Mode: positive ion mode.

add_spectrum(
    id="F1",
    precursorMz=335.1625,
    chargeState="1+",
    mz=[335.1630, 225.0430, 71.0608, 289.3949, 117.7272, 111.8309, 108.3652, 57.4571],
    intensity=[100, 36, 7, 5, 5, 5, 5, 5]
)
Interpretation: Reads as siloxane background ion. Retention 290 s.

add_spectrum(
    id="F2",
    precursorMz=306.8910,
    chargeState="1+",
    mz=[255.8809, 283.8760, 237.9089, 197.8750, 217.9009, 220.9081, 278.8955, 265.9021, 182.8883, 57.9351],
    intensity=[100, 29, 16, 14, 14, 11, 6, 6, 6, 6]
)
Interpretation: Reads as inorganic or metal-containing ion. Retention 290 s.

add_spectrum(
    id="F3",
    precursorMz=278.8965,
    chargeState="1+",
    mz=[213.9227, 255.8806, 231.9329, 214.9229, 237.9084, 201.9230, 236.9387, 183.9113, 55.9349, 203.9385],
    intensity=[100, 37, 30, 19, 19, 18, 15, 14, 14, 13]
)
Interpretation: Reads as inorganic or metal-containing ion. Retention 291 s.

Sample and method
Mass spectrometer: Q Exactive
Sample metadata: run type: blank; method: Luna 1.6 um C18 PS
Title: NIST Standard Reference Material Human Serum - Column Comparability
